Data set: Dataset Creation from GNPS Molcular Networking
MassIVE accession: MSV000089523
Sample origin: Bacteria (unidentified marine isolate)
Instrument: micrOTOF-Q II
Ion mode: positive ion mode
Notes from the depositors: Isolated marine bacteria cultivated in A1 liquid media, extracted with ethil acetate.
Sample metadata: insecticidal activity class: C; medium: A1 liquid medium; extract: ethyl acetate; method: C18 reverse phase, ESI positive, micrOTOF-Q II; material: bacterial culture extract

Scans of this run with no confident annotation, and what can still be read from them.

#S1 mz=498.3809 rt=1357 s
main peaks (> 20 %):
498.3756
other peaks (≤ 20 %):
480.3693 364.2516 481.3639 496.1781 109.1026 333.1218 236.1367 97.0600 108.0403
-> Neutral losses: H2O to 480.3693. No formula scored well. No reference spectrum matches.

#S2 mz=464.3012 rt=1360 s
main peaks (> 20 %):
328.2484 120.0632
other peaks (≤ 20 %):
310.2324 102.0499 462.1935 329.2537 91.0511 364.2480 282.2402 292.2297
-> Ion formula probably C26H42NO6+. Estimated probability 0.60.
Assigned peaks: 364.2480: C21H34NO4+ (C5H8O2 lost); 328.2484: C18H34NO4+ (C8H8O2 lost); 282.2402: C17H32NO2+ (C9H10O4 lost); 120.0632: C4H10NO3+

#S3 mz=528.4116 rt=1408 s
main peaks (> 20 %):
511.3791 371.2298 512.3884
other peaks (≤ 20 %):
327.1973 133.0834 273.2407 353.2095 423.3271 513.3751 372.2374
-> Ion C26H58NO9+, likely [M+NH4]+ of C26H54O9; structure open. Class: Organooxygen compounds. A better scan would help confirm this. Estimated probability 0.90.
Structure candidates for C26H54O9 [M+NH4]+, most likely first: CCCCCCCCCCOCCOCCOCCOCCOCCOCCOCCOCCO 0.43; CC(C)CCCCCCCOCCOCCOCCOCCOCCOCCOCCOCCO 0.04; CCCCCC(CCC)COCCOCCOCCOCCOCCOCCOCCOCCO 0.04; something else 0.49
Assigned peaks: 511.3791: C26H55O9+ (NH3 lost); 423.3271: C22H47O7+ (C4H11NO2 lost); 371.2298: C16H35O9+ (C10H23N lost); 327.1973: C14H31O8+; 273.2407: C16H33O3+; 133.0834: C6H13O3+

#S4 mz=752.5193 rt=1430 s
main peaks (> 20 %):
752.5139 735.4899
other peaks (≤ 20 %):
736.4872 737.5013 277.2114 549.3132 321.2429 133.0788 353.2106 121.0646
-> Neutral losses: NH3 to 735.4899. Formula candidates: C44H70N3O7+ (score 0.26, explains 91%). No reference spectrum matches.

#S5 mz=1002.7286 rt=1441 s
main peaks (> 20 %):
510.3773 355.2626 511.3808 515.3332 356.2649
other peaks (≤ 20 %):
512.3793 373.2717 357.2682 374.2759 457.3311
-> Ion formula probably C58H100NO12+. This ion alone may not settle the call. Estimated probability 0.60.
Assigned peaks: 512.3793: C25H54NO9+; 510.3773: C29H52NO6+; 457.3311: C29H45O4+; 373.2717: C24H37O3+; 355.2626: C24H35O2+

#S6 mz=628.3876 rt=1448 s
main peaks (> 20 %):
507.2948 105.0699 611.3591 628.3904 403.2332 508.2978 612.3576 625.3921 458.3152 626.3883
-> Neutral losses: NH3 to 611.3591. No formula scored well. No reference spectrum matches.

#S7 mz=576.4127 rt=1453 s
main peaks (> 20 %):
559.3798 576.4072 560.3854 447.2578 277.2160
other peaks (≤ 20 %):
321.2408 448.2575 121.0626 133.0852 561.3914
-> [M+NH4]+ of C30H54O9; best candidate, uncertain: Anapoe-X-114, CC(C)(C)CC(C)(C)c1ccc(OCCOCCOCCOCCOCCOCCOCCOCCO)cc1. Class: Benzene and substituted derivatives. Estimated probability 0.63.
Structure candidates for C30H54O9 [M+NH4]+, most likely first: Anapoe-X-114, CC(C)(C)CC(C)(C)c1ccc(OCCOCCOCCOCCOCCOCCOCCOCCO)cc1 0.63; something else 0.37
Assigned peaks: 576.4072: precursor; 559.3798: C30H55O9+ (NH3 lost); 447.2578: C22H39O9+ (C8H19N lost); 277.2160: C18H29O2+; 133.0852: C6H13O3+; 121.0626: C8H9O+

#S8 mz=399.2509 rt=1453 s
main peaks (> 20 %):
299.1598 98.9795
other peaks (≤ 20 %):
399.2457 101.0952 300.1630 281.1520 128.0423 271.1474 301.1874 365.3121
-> Likely Tri(butoxyethyl)phosphate, CCCCOCCOP(=O)(OCCOCCCC)OCCOCCCC or a close isomer (C18H39O7P, [M+H]+). Class: Organic phosphoric acids and derivatives. Estimated probability 0.90.
Structure candidates for C18H39O7P [M+H]+, most likely first: Tri(butoxyethyl)phosphate, CCCCOCCOP(=O)(OCCOCCCC)OCCOCCCC 0.38; something else 0.62
Assigned peaks: 399.2457: precursor; 299.1598: C12H28O6P+ (C6H12O lost); 281.1520: C12H26O5P+ (C6H14O2 lost); 101.0952: C6H13O+
